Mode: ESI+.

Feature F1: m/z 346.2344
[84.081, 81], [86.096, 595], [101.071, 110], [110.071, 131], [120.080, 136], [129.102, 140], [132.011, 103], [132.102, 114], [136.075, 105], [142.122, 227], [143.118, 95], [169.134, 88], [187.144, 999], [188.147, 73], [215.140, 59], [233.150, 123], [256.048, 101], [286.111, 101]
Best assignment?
Tentatively Thr-Leu-Ile, CCC(C)C(NC(=O)C(CC(C)C)NC(=O)C(N)C(C)O)C(=O)O or a related isomer (C16H31N3O5, [M+H]+). Likely class: Polypeptides. Confidence 0.50. It comes off at 237 s.
Peak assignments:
- 233.150 C10H21N2O4+
- 215.140 C10H19N2O3+
- 187.144 C9H19N2O2+
- 169.134 C9H17N2O+
- 143.118 C7H15N2O+
- 142.122 C8H16NO+
- 136.075 C8H10NO+
- 132.102 C6H14NO2+
- 129.102 C6H13N2O+
- 120.080 C8H10N+
- 110.071 C5H8N3+
- 101.071 C4H9N2O+
- 86.096 C5H12N+
- 84.081 C5H10N+
Chance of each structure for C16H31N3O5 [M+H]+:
- Thr-Ile-Leu, CCC(C)C(NC(=O)C(N)C(C)O)C(=O)NC(CC(C)C)C(=O)O 0.10
- Thr-Ile-Ile, CCC(C)C(NC(=O)C(NC(=O)C(N)C(C)O)C(C)CC)C(=O)O 0.08
- Thr-Leu-Ile, CCC(C)C(NC(=O)C(CC(C)C)NC(=O)C(N)C(C)O)C(=O)O 0.05
- Thr-Leu-Leu, CC(C)CC(NC(=O)C(CC(C)C)NC(=O)C(N)C(C)O)C(=O)O 0.04
- not listed 0.73

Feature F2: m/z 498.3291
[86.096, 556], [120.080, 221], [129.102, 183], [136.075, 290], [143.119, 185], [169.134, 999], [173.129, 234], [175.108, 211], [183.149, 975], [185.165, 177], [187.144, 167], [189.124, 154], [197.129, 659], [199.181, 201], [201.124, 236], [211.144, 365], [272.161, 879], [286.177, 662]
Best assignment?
Tentative composition C24H44N5O6+. Confidence 0.72. It comes off at 238 s.
Peak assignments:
- 272.161 C12H22N3O4+
- 211.144 C11H19N2O2+
- 201.124 C9H17N2O3+
- 199.181 C11H23N2O+
- 197.129 C10H17N2O2+
- 189.124 C8H17N2O3+
- 187.144 C9H19N2O2+
- 185.165 C10H21N2O+
- 183.149 C10H19N2O+
- 175.108 C7H15N2O3+
- 173.129 C8H17N2O2+
- 169.134 C9H17N2O+
- 136.075 C8H10NO+
- 129.102 C6H13N2O+
- 120.080 C8H10N+
- 86.096 C5H12N+

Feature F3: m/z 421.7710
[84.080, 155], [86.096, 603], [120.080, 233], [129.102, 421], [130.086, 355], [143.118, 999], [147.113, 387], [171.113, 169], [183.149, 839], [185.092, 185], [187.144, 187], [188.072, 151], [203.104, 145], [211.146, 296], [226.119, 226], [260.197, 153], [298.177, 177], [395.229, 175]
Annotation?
Small ions: 171.113 C8H15N2O2+, 147.113 C6H15N2O2+, 143.118 C7H15N2O+, 129.102 C6H13N2O+, 86.096 C5H12N+, 84.080 C5H10N+. Often a marker: 86.096 (leucine or isoleucine immonium), 84.080 (lysine or pipecolate immonium); isomers are possible. It comes off at 239 s.

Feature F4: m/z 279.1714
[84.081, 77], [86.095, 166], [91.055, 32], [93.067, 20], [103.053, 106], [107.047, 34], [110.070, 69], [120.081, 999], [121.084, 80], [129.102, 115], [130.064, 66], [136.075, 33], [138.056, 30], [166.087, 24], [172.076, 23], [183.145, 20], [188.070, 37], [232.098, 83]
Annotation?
Tentatively 2-[[(2S)-2-amino-3-phenylpropanoyl]amino]hexanoic acid, CCCCC(NC(=O)C(N)Cc1ccccc1)C(=O)O or a related isomer (C15H22N2O3, [M+H]+). Likely class: Carboxylic acids and derivatives. This scan alone may not settle the call. Confidence 0.52. It comes off at 240 s.
Peak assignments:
- 130.064 C9H8N+
- 129.102 C6H13N2O+
- 120.081 C8H10N+
- 86.095 C5H12N+
- 84.081 C5H10N+

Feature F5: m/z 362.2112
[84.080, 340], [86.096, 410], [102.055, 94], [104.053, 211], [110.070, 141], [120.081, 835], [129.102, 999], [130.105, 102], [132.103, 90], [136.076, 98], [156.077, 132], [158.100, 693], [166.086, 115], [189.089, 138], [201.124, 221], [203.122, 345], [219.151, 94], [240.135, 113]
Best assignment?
C16H32N3O4S+; most likely C16H31N3O4S as [M+H]+. No structure assigned. Confidence 0.84. It comes off at 242 s.
Peak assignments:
- 189.089 C10H11N3O+•
- 166.086 C9H12NO2+
- 158.100 C8H16NS+
- 156.077 C6H10N3O2+
- 136.076 C8H10NO+
- 132.103 C6H14NO2+
- 129.102 C6H13N2O+
- 120.081 C8H10N+
- 110.070 C5H8N3+
- 104.053 C4H10NS+
- 102.055 C4H8NO2+
- 86.096 C5H12N+
- 84.080 C5H10N+

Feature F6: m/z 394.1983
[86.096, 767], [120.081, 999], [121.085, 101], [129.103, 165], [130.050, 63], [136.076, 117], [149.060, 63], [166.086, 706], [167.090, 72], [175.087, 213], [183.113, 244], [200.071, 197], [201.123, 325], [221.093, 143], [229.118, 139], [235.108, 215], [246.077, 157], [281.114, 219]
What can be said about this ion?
C19H28N3O6+; most likely C19H27N3O6 as [M+H]+. No structure assigned. Confidence 0.99. It comes off at 243 s.
Peak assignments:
- 281.114 C13H17N2O5+
- 246.077 C13H12NO4+
- 235.108 C12H15N2O3+
- 229.118 C10H17N2O4+
- 221.093 C11H13N2O3+
- 201.123 C9H17N2O3+
- 183.113 C9H15N2O2+
- 175.087 C10H11N2O+
- 166.086 C9H12NO2+
- 149.060 C9H9O2+
- 136.076 C8H10NO+
- 130.050 C5H8NO3+
- 129.103 C6H13N2O+
- 120.081 C8H10N+
- 86.096 C5H12N+
Chance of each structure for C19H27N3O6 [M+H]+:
- Leu-Asp-Phe, CC(C)CC(N)C(=O)NC(CC(=O)O)C(=O)NC(Cc1ccccc1)C(=O)O 0.30
- Ile-Asp-Phe, CCC(C)C(N)C(=O)NC(CC(=O)O)C(=O)NC(Cc1ccccc1)C(=O)O 0.04
- not listed 0.66

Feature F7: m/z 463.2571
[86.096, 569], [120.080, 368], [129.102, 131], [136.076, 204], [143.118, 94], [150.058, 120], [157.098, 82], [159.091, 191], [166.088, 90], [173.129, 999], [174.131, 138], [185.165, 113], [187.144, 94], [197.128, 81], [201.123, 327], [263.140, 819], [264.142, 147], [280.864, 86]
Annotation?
C23H35N4O6+; most likely C23H34N4O6 as [M+H]+. No structure assigned. Confidence 0.78. It comes off at 243 s.
Peak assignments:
- 201.123 C9H17N2O3+
- 197.128 C10H17N2O2+
- 187.144 C9H19N2O2+
- 185.165 C10H21N2O+
- 173.129 C8H17N2O2+
- 159.091 C10H11N2+
- 157.098 C7H13N2O2+
- 143.118 C7H15N2O+
- 136.076 C8H10NO+
- 129.102 C6H13N2O+
- 120.080 C8H10N+
- 86.096 C5H12N+
Chance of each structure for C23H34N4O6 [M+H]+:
- CCC(C)C(NC(=O)C(N)CO)C(=O)N1CCCC1C(=O)NC(Cc1ccccc1)C(=O)O (in silico) 0.06
- CC(C)CC(NC(=O)C(N)CO)C(=O)N1CCCC1C(=O)NC(Cc1ccccc1)C(=O)O (in silico) 0.05
- not listed 0.89

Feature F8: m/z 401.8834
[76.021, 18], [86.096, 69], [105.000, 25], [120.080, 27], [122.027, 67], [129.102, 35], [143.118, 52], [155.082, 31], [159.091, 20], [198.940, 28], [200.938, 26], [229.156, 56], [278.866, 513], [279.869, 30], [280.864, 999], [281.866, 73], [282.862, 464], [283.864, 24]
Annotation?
Reads as inorganic or metal-containing ion. Confidence 0.80. It comes off at 244 s.

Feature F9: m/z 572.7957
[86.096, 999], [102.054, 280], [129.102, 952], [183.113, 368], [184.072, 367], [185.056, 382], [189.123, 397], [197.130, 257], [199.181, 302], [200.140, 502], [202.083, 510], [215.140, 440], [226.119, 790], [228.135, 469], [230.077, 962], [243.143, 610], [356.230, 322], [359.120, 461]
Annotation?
Small ions: 129.102 C6H13N2O+, 86.096 C5H12N+. It comes off at 247 s.

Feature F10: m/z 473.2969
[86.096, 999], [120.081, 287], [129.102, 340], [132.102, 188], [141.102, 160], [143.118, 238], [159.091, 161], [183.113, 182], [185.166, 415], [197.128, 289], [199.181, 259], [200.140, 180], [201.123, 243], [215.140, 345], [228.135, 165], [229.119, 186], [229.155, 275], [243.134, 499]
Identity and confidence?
Composition C22H41N4O7+; not identified further. This scan alone may not settle the call. Confidence 0.93. It comes off at 248 s.
Peak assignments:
- 243.134 C11H19N2O4+
- 229.155 C11H21N2O3+
- 229.119 C10H17N2O4+
- 201.123 C9H17N2O3+
- 200.140 C9H18N3O2+
- 199.181 C11H23N2O+
- 197.128 C10H17N2O2+
- 183.113 C9H15N2O2+
- 159.091 C10H11N2+
- 143.118 C7H15N2O+
- 141.102 C7H13N2O+
- 132.102 C6H14NO2+
- 129.102 C6H13N2O+
- 120.081 C8H10N+
- 86.096 C5H12N+

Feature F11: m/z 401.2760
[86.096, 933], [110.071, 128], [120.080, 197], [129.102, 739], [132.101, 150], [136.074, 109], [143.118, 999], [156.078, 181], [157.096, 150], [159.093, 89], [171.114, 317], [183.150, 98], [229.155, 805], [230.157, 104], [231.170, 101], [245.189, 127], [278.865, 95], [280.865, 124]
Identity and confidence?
C19H37N4O5+; most likely C19H36N4O5 as [M+H]+. No structure assigned. Confidence 0.88. It comes off at 249 s.
Peak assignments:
- 245.189 C17H25O+
- 231.170 C11H23N2O3+
- 229.155 C11H21N2O3+
- 171.114 C8H15N2O2+
- 157.096 C7H13N2O2+
- 143.118 C7H15N2O+
- 136.074 C6H8N4+•
- 132.101 C6H14NO2+
- 129.102 C6H13N2O+
- 120.080 C8H10N+
- 110.071 C5H8N3+
- 86.096 C5H12N+

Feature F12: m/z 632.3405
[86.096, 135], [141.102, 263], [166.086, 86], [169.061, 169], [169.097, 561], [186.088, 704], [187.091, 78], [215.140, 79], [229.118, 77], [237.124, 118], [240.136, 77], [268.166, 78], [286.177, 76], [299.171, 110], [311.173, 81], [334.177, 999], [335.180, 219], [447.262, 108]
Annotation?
Small ions: 169.097 C8H13N2O2+, 169.061 C7H9N2O3+, 141.102 C7H13N2O+, 86.096 C5H12N+. It comes off at 250 s.

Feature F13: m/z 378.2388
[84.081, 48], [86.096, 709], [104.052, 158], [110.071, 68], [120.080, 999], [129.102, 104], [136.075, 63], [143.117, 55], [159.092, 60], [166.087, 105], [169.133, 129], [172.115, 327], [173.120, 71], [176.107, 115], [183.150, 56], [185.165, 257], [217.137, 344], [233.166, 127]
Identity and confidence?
Tentatively Val-Leu-Phe, CC(C)CC(NC(=O)C(N)C(C)C)C(=O)NC(Cc1ccccc1)C(=O)O or a related isomer (C20H31N3O4, [M+H]+). Likely class: Polypeptides. Confidence 0.51. It comes off at 251 s.
Peak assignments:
- 185.165 C10H21N2O+
- 176.107 C11H14NO+
- 169.133 C9H17N2O+
- 166.087 C9H12NO2+
- 159.092 C10H11N2+
- 143.117 C7H15N2O+
- 136.075 C8H10NO+
- 129.102 C6H13N2O+
- 120.080 C8H10N+
- 110.071 C5H8N3+
- 86.096 C5H12N+
- 84.081 C5H10N+

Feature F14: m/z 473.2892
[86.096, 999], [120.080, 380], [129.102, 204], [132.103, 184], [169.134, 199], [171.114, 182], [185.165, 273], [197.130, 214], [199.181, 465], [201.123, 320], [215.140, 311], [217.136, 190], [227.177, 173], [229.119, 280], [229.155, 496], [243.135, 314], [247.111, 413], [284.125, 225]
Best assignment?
Small ions: 169.134 C9H17N2O+, 120.080 C8H10N+, 86.096 C5H12N+. Often a marker: 120.080 (phenylalanine immonium), 86.096 (leucine or isoleucine immonium); isomers are possible. It comes off at 251 s.

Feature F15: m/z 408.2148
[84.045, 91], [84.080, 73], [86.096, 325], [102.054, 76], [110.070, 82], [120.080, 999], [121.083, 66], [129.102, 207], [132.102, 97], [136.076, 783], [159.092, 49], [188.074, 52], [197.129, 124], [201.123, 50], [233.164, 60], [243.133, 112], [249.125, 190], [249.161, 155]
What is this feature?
C20H30N3O6+; most likely C20H29N3O6 as [M+H]+. No structure assigned. Confidence 0.73. It comes off at 252 s.
Peak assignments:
- 243.133 C11H19N2O4+
- 233.164 C14H21N2O+
- 201.123 C9H17N2O3+
- 197.129 C10H17N2O2+
- 159.092 C10H11N2+
- 136.076 C8H10NO+
- 132.102 C6H14NO2+
- 129.102 C6H13N2O+
- 120.080 C8H10N+
- 102.054 C4H8NO2+
- 86.096 C5H12N+
- 84.045 C4H6NO+

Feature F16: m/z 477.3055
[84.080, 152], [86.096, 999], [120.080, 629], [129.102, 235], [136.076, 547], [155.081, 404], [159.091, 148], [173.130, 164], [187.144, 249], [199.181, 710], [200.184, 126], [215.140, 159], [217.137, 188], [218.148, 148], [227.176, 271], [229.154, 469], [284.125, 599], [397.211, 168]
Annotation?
C23H42N4NaO5+; most likely C23H42N4O5 as [M+Na]+. No structure assigned. Likely class: Polypeptides. Another ion of the same compound would help confirm this. Confidence 0.86. It comes off at 252 s.
Peak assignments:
- 229.154 C11H21N2O3+
- 227.176 C12H23N2O2+
- 215.140 C13H20NaO+
- 199.181 C11H23N2O+
- 187.144 C9H19N2O2+
- 159.091 C10H11N2+
- 155.081 C7H11N2O2+
- 136.076 C8H10NO+
- 129.102 C6H13N2O+
- 120.080 C8H10N+
- 86.096 C5H12N+
- 84.080 C5H10N+

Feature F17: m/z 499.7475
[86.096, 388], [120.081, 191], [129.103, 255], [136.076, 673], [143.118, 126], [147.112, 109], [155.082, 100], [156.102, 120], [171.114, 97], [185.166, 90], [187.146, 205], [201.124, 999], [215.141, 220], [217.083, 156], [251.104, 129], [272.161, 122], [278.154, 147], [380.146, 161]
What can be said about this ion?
Small ions: 156.102 C8H14NO2+, 147.112 C6H15N2O2+, 143.118 C7H15N2O+, 136.076 C8H10NO+, 129.103 C6H13N2O+, 120.081 C8H10N+, 86.096 C5H12N+. Often a marker: 136.076 (tyrosine immonium), 120.081 (phenylalanine immonium), 86.096 (leucine or isoleucine immonium); isomers are possible. It comes off at 253 s.

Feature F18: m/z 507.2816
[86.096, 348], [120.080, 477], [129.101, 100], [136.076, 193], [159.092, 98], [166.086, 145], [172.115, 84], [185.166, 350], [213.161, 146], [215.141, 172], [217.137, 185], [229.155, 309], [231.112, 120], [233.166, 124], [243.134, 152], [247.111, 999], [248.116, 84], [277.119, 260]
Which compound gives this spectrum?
C25H39N4O7+; most likely C25H38N4O7 as [M+H]+. No structure assigned. This scan alone may not settle the call. Confidence 0.83. It comes off at 255 s.
Peak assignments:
- 277.119 C14H17N2O4+
- 247.111 C18H15O+
- 243.134 C11H19N2O4+
- 231.112 C13H15N2O2+
- 229.155 C11H21N2O3+
- 215.141 C13H17N3+•
- 166.086 C9H12NO2+
- 159.092 C10H11N2+
- 136.076 C8H10NO+
- 129.101 C6H13N2O+
- 120.080 C8H10N+
- 86.096 C5H12N+

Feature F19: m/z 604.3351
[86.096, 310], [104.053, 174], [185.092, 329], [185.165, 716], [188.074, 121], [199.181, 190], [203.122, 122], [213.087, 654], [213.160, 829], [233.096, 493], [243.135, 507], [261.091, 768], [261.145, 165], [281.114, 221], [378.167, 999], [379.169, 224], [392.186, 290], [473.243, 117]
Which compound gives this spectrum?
C27H50N5O8S+; most likely C27H49N5O8S as [M+H]+. No structure assigned. Confidence 0.81. It comes off at 257 s.
Peak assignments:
- 473.243 C21H37N4O6S+
- 281.114 C13H17N2O5+
- 261.145 C11H21N2O5+
- 261.091 C18H13O2+
- 213.160 C11H21N2O2+
- 213.087 C9H13N2O4+
- 199.181 C11H23N2O+
- 188.074 C8H14NO2S+
- 185.165 C10H21N2O+
- 185.092 C8H13N2O3+
- 104.053 C4H10NS+
- 86.096 C5H12N+

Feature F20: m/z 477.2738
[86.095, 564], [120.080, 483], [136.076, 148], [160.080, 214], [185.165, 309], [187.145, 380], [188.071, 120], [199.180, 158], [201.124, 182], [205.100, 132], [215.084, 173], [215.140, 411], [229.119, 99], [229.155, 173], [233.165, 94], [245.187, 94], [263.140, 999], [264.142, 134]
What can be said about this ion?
Tentative composition C24H37N4O6+. This scan alone may not settle the call. Confidence 0.60. It comes off at 258 s.
Peak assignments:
- 233.165 C14H21N2O+
- 229.155 C11H21N2O3+
- 229.119 C10H17N2O4+
- 215.084 C17H11+
- 205.100 C16H13+
- 201.124 C9H17N2O3+
- 199.180 C11H23N2O+
- 188.071 C11H10NO2+
- 187.145 C9H19N2O2+
- 185.165 C10H21N2O+
- 136.076 C8H10NO+
- 120.080 C8H10N+
- 86.095 C5H12N+
Chance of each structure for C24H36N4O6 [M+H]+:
- CC(C)CC(NC(=O)C(Cc1ccccc1)NC(=O)C(N)C(C)O)C(=O)N1CCCC1C(=O)O (in silico) 0.06
- CCC(C)C(NC(=O)C(Cc1ccccc1)NC(=O)C(N)C(C)O)C(=O)N1CCCC1C(=O)O (in silico) 0.04
- not listed 0.90

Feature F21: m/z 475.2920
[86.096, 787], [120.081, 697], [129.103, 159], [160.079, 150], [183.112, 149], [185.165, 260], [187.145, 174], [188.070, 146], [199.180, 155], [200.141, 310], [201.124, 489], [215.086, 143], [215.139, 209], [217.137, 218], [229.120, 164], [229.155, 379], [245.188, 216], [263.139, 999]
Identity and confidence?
Tentative composition C25H39N4O5+. Confidence 0.68. It comes off at 259 s.
Peak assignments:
- 263.139 C14H19N2O3+
- 245.188 C15H23N3+•
- 229.155 C11H21N2O3+
- 215.139 C10H19N2O3+
- 201.124 C9H17N2O3+
- 199.180 C11H23N2O+
- 188.070 C11H10NO2+
- 185.165 C10H21N2O+
- 183.112 C9H15N2O2+
- 129.103 C6H13N2O+
- 120.081 C8H10N+
- 86.096 C5H12N+

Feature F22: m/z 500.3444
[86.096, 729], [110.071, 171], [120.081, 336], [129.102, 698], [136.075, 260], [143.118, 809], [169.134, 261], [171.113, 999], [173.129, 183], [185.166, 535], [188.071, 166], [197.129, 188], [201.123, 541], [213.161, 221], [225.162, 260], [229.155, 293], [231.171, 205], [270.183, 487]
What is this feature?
Tentative composition C24H46N5O6+. Another ion of the same compound would help confirm this. Confidence 0.89. It comes off at 260 s.
Peak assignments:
- 231.171 C11H23N2O3+
- 229.155 C11H21N2O3+
- 201.123 C9H17N2O3+
- 197.129 C10H17N2O2+
- 171.113 C8H15N2O2+
- 169.134 C9H17N2O+
- 143.118 C7H15N2O+
- 136.075 C8H10NO+
- 129.102 C6H13N2O+
- 120.081 C8H10N+
- 110.071 C5H8N3+
- 86.096 C5H12N+

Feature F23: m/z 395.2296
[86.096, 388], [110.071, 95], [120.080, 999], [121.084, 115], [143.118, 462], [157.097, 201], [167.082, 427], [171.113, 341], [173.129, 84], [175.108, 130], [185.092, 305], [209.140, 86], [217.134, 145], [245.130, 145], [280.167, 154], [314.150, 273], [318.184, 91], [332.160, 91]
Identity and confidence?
Tentative formulas, best first: C19H31N4O5+ 0.22. Small ions: 173.129 C8H17N2O2+, 171.113 C8H15N2O2+, 167.082 C8H11N2O2+, 157.097 C7H13N2O2+, 143.118 C7H15N2O+, 120.080 C8H10N+, 110.071 C5H8N3+, 86.096 C5H12N+. Often a marker: 120.080 (phenylalanine immonium), 86.096 (leucine or isoleucine immonium); isomers are possible. It comes off at 261 s.

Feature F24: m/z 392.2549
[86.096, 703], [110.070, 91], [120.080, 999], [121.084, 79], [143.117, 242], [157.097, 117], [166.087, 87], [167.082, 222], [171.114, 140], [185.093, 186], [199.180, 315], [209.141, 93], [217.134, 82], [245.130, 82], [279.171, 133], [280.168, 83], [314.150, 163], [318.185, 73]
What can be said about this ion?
C21H34N3O4+; most likely C21H33N3O4 as [M+H]+. No structure assigned. Confidence 0.99. It comes off at 261 s.
Peak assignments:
- 280.168 C19H22NO+
- 217.134 C13H17N2O+
- 199.180 C11H23N2O+
- 167.082 C8H11N2O2+
- 166.087 C9H12NO2+
- 157.097 C7H13N2O2+
- 143.117 C7H15N2O+
- 120.080 C8H10N+
- 86.096 C5H12N+
Chance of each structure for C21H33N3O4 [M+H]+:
- Leu-Phe-Leu, CC(C)CC(N)C(=O)NC(Cc1ccccc1)C(=O)NC(CC(C)C)C(=O)O 0.10
- Leu-Leu-Phe, CC(C)CC(N)C(=O)NC(CC(C)C)C(=O)NC(Cc1ccccc1)C(=O)O 0.09
- Leu-Phe-Ile, CCC(C)C(NC(=O)C(Cc1ccccc1)NC(=O)C(N)CC(C)C)C(=O)O 0.04
- Ile-Phe-Leu, CCC(C)C(N)C(=O)NC(Cc1ccccc1)C(=O)NC(CC(C)C)C(=O)O 0.03
- not listed 0.74

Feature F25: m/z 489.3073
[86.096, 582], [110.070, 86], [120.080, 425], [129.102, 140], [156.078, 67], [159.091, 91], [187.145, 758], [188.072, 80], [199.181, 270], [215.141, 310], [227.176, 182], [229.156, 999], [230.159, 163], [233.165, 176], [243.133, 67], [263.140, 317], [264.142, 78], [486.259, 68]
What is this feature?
Composition C26H41N4O5+; not identified further. This scan alone may not settle the call. It comes off at 265 s.

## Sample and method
Organism: Kyphosus hawaiiensis
Acquired on: maXis
Preparation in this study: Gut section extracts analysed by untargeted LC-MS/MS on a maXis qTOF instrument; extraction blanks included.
Setting: wild-caught
Material: gut (foregut or midgut)
Treatment: wild diet
Data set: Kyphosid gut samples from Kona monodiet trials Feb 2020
Tags: fish, seaweed, digestion, metabolomics
